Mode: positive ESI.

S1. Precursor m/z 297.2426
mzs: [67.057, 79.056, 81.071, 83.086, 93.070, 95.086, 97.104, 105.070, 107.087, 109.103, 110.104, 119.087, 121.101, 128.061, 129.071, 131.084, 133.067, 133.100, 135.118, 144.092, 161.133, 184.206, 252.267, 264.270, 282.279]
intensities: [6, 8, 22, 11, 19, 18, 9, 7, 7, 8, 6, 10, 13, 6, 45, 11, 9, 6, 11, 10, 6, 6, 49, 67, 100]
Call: Best ion formula, uncertain: C18H33O3+. Some main peaks are unassigned, so the spectrum may be mixed. tR 6.3 min.

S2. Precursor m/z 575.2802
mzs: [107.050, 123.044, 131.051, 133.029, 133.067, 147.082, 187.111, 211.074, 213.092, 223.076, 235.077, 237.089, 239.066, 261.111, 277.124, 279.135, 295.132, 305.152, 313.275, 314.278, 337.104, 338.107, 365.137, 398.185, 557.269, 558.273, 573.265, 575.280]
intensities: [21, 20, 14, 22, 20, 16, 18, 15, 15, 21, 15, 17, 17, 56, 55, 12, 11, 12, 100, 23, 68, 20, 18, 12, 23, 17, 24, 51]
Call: Best ion formula, uncertain: C38H39O5+. A better scan would help confirm this. tR 6.3 min.

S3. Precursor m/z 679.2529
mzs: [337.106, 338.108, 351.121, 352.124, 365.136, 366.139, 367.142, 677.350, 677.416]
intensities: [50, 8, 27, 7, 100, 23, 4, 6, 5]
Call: [2M+Na]+ of C19H20O5; best candidate, uncertain: 2-(2-benzoyloxyethoxy)ethyl 4-methylbenzoate, Cc1ccc(C(=O)OCCOCCOC(=O)c2ccccc2)cc1. Likely class: Benzene and substituted derivatives. Another ion of the same compound would help confirm this. Confidence 0.56. tR 6.4 min.

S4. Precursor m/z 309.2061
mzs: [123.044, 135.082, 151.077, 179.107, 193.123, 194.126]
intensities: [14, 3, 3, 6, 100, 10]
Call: Likely formula C18H28O4 ([M+H]+, ion C18H29O4+). Confidence 0.71. tR 6.4 min.
Peak formulas, by exact mass: 123.044: C7H7O2+ | 179.107: C11H15O2+ | 193.123: C12H17O2+

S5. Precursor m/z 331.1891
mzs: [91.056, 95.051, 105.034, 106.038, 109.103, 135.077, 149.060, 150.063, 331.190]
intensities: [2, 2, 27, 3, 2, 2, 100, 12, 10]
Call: [M+Na]+ of C18H28O4; best candidate, uncertain: 2-(2-heptoxyethoxy)ethyl benzoate, CCCCCCCOCCOCCOC(=O)c1ccccc1. Confidence 0.58. tR 6.5 min.
Peak formulas, by exact mass: 105.034: C7H5O+ | 149.060: C9H9O2+ | 331.190: C18H28NaO4+ (precursor)
Possible structures for C18H28O4 [M+Na]+ (probability): 0.58 2-(2-heptoxyethoxy)ethyl benzoate, CCCCCCCOCCOCCOC(=O)c1ccccc1 | 0.42 not listed

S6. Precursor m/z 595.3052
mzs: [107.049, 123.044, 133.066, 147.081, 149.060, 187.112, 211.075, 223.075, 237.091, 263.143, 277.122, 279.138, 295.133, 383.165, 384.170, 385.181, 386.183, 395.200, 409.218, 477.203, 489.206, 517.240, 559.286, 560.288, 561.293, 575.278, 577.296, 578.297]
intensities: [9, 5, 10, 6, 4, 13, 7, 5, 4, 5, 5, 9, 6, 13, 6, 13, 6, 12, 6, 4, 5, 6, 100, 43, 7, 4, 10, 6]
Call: Likely formula C38H42O6 ([M+H]+, ion C38H43O6+). A better scan would help confirm this. Confidence 0.72. tR 6.5 min.
Peak formulas, by exact mass: 107.049: C7H7O+ | 123.044: C7H7O2+ | 133.066: C9H9O+ | 147.081: C10H11O+ | 187.112: C13H15O+ | 211.075: C14H11O2+ | 223.075: C15H11O2+ | 263.143: C19H19O+ | 277.122: C19H17O2+ | 279.138: C19H19O2+ | 295.133: C19H19O3+ | 383.165: C26H23O3+ | 385.181: C26H25O3+ | 395.200: C28H27O2+ | 409.218: C29H29O2+ | 517.240: C35H33O4+ (C3H10O2 lost) | 559.286: C38H39O4+ (2 H2O lost) | 577.296: C38H41O5+ (H2O lost)

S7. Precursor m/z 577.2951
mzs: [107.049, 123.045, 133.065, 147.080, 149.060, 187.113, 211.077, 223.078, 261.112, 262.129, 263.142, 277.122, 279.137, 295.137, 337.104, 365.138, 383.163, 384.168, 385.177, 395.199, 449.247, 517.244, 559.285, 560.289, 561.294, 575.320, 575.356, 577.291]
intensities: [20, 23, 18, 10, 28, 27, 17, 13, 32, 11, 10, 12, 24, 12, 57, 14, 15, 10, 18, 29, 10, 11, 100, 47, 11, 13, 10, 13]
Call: Best ion formula, uncertain: C38H41O5+. Another ion of the same compound would help confirm this. Confidence 0.75. tR 6.5 min.
Peak formulas, by exact mass: 107.049: C7H7O+ | 123.045: C7H7O2+ | 133.065: C9H9O+ | 147.080: C10H11O+ | 149.060: C9H9O2+ | 187.113: C13H15O+ | 211.077: C14H11O2+ | 223.078: C15H11O2+ | 261.112: C15H17O4+ | 277.122: C19H17O2+ | 295.137: C19H19O3+ | 365.138: C22H21O5+ | 395.199: C28H27O2+ | 449.247: C32H33O2+ | 517.244: C35H33O4+ (C3H8O lost) | 559.285: C38H39O4+ (H2O lost)

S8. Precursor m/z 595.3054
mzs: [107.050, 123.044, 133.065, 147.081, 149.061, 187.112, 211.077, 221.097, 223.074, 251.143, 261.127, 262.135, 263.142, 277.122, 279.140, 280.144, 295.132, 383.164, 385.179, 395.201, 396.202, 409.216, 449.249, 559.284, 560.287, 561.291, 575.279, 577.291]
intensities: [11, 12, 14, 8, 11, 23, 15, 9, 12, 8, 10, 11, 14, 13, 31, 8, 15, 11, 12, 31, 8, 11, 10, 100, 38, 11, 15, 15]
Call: Likely formula C38H42O6 ([M+H]+, ion C38H43O6+). Confidence 0.76. tR 6.5 min.
Peak formulas, by exact mass: 107.050: C7H7O+ | 123.044: C7H7O2+ | 133.065: C9H9O+ | 147.081: C10H11O+ | 149.061: C9H9O2+ | 187.112: C13H15O+ | 211.077: C14H11O2+ | 221.097: C16H13O+ | 251.143: C18H19O+ | 261.127: C19H17O+ | 277.122: C19H17O2+ | 279.140: C19H19O2+ | 295.132: C19H19O3+ | 383.164: C26H23O3+ | 385.179: C26H25O3+ | 395.201: C28H27O2+ | 409.216: C29H29O2+ | 449.249: C32H33O2+ | 559.284: C38H39O4+ (2 H2O lost)

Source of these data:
Sample origin: Homo sapiens
Acquired on: maXis
Preparation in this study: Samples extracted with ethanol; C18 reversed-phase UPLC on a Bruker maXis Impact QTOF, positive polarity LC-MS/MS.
Clinical group: healthy late preterm infant
Method: C18 RP-UPLC maXis Impact positive mode
Material: feces
Keywords: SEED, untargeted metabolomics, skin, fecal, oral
